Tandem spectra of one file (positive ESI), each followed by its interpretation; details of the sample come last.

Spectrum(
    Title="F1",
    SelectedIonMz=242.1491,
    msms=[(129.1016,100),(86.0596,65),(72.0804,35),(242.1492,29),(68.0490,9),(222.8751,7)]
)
[M+H]+ of C11H19N3O3; probably O=C(NCC(=O)N1CCCC1)C1CC(O)CN1 or a near isomer. Likely class: Carboxylic acids and derivatives. Confidence 0.77. The spectrum may be mixed. Retention time: 8.2 min. Collision energy 35.
Candidates for C11H19N3O3 [M+H]+, with the chance of each: O=C(NCC(=O)N1CCCC1)C1CC(O)CN1, p=0.77 | none of these, p=0.23

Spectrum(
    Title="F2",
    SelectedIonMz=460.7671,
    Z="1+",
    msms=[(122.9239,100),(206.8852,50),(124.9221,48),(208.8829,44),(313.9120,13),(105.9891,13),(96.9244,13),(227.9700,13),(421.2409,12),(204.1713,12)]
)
Reads as inorganic or metal-containing ion. Confidence 0.80. Retention time: 8.2 min. Collision energy 35.

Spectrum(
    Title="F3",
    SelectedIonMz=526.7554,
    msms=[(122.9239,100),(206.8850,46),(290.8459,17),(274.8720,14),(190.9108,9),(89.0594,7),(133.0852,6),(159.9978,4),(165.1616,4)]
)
Reads as inorganic or metal-containing ion. Confidence 0.80. Retention time: 8.2 min. Collision energy 35.

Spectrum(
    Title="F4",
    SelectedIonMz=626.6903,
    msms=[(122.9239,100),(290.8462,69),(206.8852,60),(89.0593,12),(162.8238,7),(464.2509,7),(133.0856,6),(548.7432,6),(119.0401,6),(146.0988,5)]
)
No confident formula. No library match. Retention time: 8.2 min. Collision energy 35.

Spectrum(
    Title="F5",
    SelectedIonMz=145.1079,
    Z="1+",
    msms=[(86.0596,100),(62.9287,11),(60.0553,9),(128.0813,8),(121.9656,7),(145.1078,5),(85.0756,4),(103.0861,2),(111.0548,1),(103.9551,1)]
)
Likely 4-guanidinobutanamide, NC(=O)CCCN=C(N)N (C5H12N4O, [M+H]+). Confidence 0.81. Retention time: 8.2 min. Collision energy 35.
Candidates for C5H12N4O [M+H]+, with the chance of each: 4-guanidinobutanamide, NC(=O)CCCN=C(N)N, p=0.81 | none of these, p=0.19

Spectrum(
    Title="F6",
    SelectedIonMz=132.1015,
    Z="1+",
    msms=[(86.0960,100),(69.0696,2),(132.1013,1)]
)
Neutral losses: CH2O2 to 86.0960. [M+H]+ of C6H13NO2; a weak lead is Isoleucine, CCC(C)C(N)C(=O)O or something close to it. Likely class: Carboxylic acids and derivatives. Confidence 0.53. Retention time: 8.2 min. Collision energy 35.
Candidates for C6H13NO2 [M+H]+, with the chance of each: Isoleucine, CCC(C)C(N)C(=O)O, p=0.53 | Leucine, CC(C)CC(N)C(=O)O, p=0.09 | Norleucine, CCCCC(N)C(=O)O, p=0.03 | none of these, p=0.35

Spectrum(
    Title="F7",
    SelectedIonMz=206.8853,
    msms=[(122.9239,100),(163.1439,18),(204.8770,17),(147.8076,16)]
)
Reads as inorganic or metal-containing ion. Confidence 0.65. Retention time: 8.2 min. Collision energy 35.

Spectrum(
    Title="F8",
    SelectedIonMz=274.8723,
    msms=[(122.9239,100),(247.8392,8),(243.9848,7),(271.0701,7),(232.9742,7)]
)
Reads as inorganic or metal-containing ion. Confidence 0.65. Retention time: 8.2 min. Collision energy 35.

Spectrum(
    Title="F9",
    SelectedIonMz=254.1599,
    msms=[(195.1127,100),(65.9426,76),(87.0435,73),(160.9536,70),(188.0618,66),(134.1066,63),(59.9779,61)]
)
Ion formula C11H20N5O2+; adduct and structure open. This scan alone may not settle the call. Some main peaks are unassigned, so the spectrum may be mixed. Retention time: 8.2 min. Collision energy 35.

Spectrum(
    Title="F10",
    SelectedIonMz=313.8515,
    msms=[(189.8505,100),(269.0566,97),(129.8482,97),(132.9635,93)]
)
Reads as inorganic or metal-containing ion. Confidence 0.65. Retention time: 8.2 min. Collision energy 35.

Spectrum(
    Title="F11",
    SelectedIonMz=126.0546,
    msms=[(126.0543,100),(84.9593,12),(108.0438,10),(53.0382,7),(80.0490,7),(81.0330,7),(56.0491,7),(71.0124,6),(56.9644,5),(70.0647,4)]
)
Neutral losses: H2O to 108.0438, CH3NO to 81.0330, CH2O2 to 80.0490. Likely formula C6H7NO2 ([M+H]+, ion C6H8NO2+). Confidence 0.75. Retention time: 8.2 min. Collision energy 35.
Candidates for C6H7NO2 [M+H]+, with the chance of each: 2-methyl-4H-1,4-oxazepin-5-one, CC1=CNC(=O)C=CO1, p=0.05 | 5-hydroxy-2-methyl-3H-pyridin-4-one, CC1=NC=C(O)C(=O)C1, p=0.04 | 5-hydroxy-6-methyl-3H-pyridin-4-one, CC1=C(O)C(=O)CC=N1, p=0.03 | none of these, p=0.88

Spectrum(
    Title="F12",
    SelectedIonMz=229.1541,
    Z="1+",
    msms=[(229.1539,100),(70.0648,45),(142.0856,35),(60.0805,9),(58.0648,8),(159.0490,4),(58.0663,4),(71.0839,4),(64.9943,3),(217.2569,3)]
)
No confident formula. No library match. Retention time: 8.2 min. Collision energy 35.

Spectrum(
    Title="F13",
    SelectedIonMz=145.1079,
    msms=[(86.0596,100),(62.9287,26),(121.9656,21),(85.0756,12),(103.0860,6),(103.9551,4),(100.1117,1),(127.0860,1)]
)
[M+H]+ of C5H12N4O; best candidate, uncertain: 4-guanidinobutanamide, NC(=O)CCCN=C(N)N. Confidence 0.68. The spectrum may be mixed. Retention time: 8.2 min. Collision energy 35.
Candidates for C5H12N4O [M+H]+, with the chance of each: 4-guanidinobutanamide, NC(=O)CCCN=C(N)N, p=0.68 | 4-(hydrazinylmethylideneamino)butanamide, NN=CNCCCC(N)=O, p=0.06 | 2-(4-nitrosobutyl)guanidine, NC(N)=NCCCCN=O, p=0.03 | none of these, p=0.23

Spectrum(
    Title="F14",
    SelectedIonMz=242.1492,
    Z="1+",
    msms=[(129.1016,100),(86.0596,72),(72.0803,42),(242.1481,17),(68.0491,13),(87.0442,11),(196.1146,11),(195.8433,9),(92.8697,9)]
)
[M+H]+ of C11H19N3O3; probably O=C(NCC(=O)N1CCCC1)C1CC(O)CN1 or a near isomer. Likely class: Carboxylic acids and derivatives. Confidence 0.76. Retention time: 8.3 min. Collision energy 35.
Candidates for C11H19N3O3 [M+H]+, with the chance of each: O=C(NCC(=O)N1CCCC1)C1CC(O)CN1, p=0.76 | none of these, p=0.24

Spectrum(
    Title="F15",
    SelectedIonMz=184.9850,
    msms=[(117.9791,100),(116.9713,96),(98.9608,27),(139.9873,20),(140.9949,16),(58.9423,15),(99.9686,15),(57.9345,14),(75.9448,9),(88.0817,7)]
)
Reads as inorganic or metal-containing ion. Confidence 0.80. Retention time: 8.3 min. Collision energy 35.

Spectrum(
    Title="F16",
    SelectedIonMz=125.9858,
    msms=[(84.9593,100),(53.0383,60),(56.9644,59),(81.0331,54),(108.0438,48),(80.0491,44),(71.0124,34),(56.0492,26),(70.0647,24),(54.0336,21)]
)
No confident formula. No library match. The spectrum may be mixed. Retention time: 8.3 min. Collision energy 35.

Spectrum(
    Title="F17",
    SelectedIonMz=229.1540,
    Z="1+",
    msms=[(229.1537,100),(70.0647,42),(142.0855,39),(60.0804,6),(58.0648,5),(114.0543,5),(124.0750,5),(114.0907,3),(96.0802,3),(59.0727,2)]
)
[M]+ of C11H21N2O3; best candidate, uncertain: Tmap, CC(C(=O)N1CCCC1C(=O)[O-])[N+](C)(C)C. Confidence 0.68. Retention time: 8.3 min. Collision energy 35.
Candidates for C11H20N2O3 [M]+, with the chance of each: Tmap, CC(C(=O)N1CCCC1C(=O)[O-])[N+](C)(C)C, p=0.68 | none of these, p=0.32

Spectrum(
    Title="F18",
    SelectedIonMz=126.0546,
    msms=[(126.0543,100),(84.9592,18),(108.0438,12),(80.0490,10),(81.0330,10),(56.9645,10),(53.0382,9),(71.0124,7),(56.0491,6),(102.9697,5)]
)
Neutral losses: H2O to 108.0438, CH3NO to 81.0330, CH2O2 to 80.0490. Fragments: 108.0438 C6H6NO+, 81.0330 C5H5O+, 80.0490 C5H6N+. Likely formula C6H7NO2 ([M+H]+, ion C6H8NO2+). Confidence 0.77. Retention time: 8.3 min. Collision energy 35.
Candidates for C6H7NO2 [M+H]+, with the chance of each: 2-methyl-4H-1,4-oxazepin-5-one, CC1=CNC(=O)C=CO1, p=0.05 | 5-hydroxy-2-methyl-3H-pyridin-4-one, CC1=NC=C(O)C(=O)C1, p=0.04 | 5-hydroxy-6-methyl-3H-pyridin-4-one, CC1=C(O)C(=O)CC=N1, p=0.03 | none of these, p=0.88

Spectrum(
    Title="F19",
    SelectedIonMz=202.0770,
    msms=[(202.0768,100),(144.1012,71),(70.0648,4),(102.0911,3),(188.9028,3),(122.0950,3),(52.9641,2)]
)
No confident formula. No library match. Retention time: 8.3 min. Collision energy 35.

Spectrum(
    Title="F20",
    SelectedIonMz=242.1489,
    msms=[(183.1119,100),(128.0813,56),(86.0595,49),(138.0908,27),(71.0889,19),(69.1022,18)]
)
Best ion formula, uncertain: C11H20N3O3+. Confidence 0.81. The spectrum may be mixed. Retention time: 8.3 min. Collision energy 35.

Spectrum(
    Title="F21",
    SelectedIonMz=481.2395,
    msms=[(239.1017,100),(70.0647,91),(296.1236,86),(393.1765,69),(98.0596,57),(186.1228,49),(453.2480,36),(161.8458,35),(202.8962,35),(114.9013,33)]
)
Likely formula C21H32N6O7 ([M+H]+, ion C21H33N6O7+). Confidence 0.86. Retention time: 8.3 min. Collision energy 35.
Candidates for C21H32N6O7 [M+H]+, with the chance of each: CC(NC(=O)C1CCCN1C(=O)CNC(=O)C1CC(O)CN1C(=O)C1CCCN1C=O)C(N)=O (in silico), p=0.22 | none of these, p=0.78

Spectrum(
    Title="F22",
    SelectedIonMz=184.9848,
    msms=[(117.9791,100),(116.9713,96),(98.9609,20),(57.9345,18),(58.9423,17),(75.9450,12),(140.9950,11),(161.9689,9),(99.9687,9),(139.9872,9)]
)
Reads as inorganic or metal-containing ion. Confidence 0.80. Retention time: 8.3 min. Collision energy 35.

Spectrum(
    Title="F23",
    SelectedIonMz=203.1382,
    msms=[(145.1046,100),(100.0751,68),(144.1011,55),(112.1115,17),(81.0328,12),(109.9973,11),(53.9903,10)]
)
Likely formula C9H18N2O3 ([M+H]+, ion C9H19N2O3+). This scan alone may not settle the call. Confidence 0.74. Retention time: 8.3 min. Collision energy 35.

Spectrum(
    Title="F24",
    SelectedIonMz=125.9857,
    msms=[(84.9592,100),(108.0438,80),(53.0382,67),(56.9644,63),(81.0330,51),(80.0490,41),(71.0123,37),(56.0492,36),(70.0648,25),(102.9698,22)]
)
No confident formula. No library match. The spectrum may be mixed. Retention time: 8.3 min. Collision energy 35.

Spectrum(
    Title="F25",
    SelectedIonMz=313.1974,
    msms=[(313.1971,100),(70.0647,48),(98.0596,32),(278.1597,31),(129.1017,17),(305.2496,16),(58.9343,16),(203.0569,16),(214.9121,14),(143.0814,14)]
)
Neutral losses: H2O + NH3 to 278.1597. Best ion formula, uncertain: C13H25N6O3+. This scan alone may not settle the call. Confidence 0.73. Retention time: 8.3 min. Collision energy 35.

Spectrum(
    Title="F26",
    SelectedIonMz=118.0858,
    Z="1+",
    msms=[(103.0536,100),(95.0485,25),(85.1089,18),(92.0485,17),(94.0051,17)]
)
Ion formula C5H12NO2+; adduct and structure open. Some main peaks are unassigned, so the spectrum may be mixed. Retention time: 8.3 min. Collision energy 35.

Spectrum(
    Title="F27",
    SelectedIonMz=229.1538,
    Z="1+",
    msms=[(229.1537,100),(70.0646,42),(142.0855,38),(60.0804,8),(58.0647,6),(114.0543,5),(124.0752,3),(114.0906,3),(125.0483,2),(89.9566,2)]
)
[M]+ of C11H21N2O3; best candidate, uncertain: Tmap, CC(C(=O)N1CCCC1C(=O)[O-])[N+](C)(C)C. Likely class: Carboxylic acids and derivatives. Confidence 0.69. Retention time: 8.3 min. Collision energy 35.
Candidates for C11H20N2O3 [M]+, with the chance of each: Tmap, CC(C(=O)N1CCCC1C(=O)[O-])[N+](C)(C)C, p=0.69 | none of these, p=0.31

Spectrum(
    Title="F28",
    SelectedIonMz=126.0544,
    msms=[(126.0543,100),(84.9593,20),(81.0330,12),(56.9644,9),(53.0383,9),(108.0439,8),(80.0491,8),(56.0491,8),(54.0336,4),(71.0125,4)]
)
Neutral losses: H2O to 108.0439, CH3NO to 81.0330, CH2O2 to 80.0491. Peaks explained: 108.0439 C6H6NO+, 81.0330 C5H5O+, 80.0491 C5H6N+, 56.0491 C3H6N+, 54.0336 C3H4N+, 53.0383 C4H5+. Likely formula C6H7NO2 ([M+H]+, ion C6H8NO2+). Confidence 0.80. Retention time: 8.4 min. Collision energy 35.
Candidates for C6H7NO2 [M+H]+, with the chance of each: 7-methyl-4H-1,4-oxazepin-5-one, CC1=CC(=O)NC=CO1, p=0.09 | 2-methyl-4H-1,4-oxazepin-5-one, CC1=CNC(=O)C=CO1, p=0.06 | Cc1occc(=O)c1N (in silico), p=0.04 | 2-methyl-1,4-oxazepin-6-ol, CC1=CN=CC(O)=CO1, p=0.03 | Cc1c(N)occc1=O (in silico), p=0.03 | none of these, p=0.75

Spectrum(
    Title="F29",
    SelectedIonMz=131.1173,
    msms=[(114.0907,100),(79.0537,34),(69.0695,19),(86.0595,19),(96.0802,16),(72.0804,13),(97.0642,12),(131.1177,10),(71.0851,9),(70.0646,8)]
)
Neutral losses: NH3 to 114.0907, H2O + NH3 to 96.0802, C2H7N to 86.0595. Peaks explained: 114.0907 C6H12NO+, 86.0595 C4H8NO+, 69.0695 C5H9+. [M+H]+ of C6H14N2O; best candidate, uncertain: epsilon-aminocaproamide, NCCCCCC(N)=O. Confidence 0.55. Retention time: 8.4 min. Collision energy 35.
Candidates for C6H14N2O [M+H]+, with the chance of each: epsilon-aminocaproamide, NCCCCCC(N)=O, p=0.55 | none of these, p=0.45

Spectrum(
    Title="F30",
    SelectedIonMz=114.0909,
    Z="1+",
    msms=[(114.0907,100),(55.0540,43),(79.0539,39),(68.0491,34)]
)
Neutral losses: H2O + NH3 to 79.0539, C2H6O to 68.0491. Likely formula C6H11NO ([M+H]+, ion C6H12NO+). Confidence 0.84. Retention time: 8.4 min. Collision energy 35.
Candidates for C6H11NO [M+H]+, with the chance of each: Caprolactam, OC1=NCCCCC1, p=0.36 | 2-methyl-1-nitrosopent-2-ene, CCC=C(C)CN=O, p=0.04 | (NE)-N-[(E)-hex-4-en-3-ylidene]hydroxylamine, CC=CC(CC)=NO, p=0.04 | none of these, p=0.56

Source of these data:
MS platform: Obitrap ID-X Tribrid
Run details: run type: pooled QC; method: HILIC, positive ESI, metabolomics; material: Bone
Data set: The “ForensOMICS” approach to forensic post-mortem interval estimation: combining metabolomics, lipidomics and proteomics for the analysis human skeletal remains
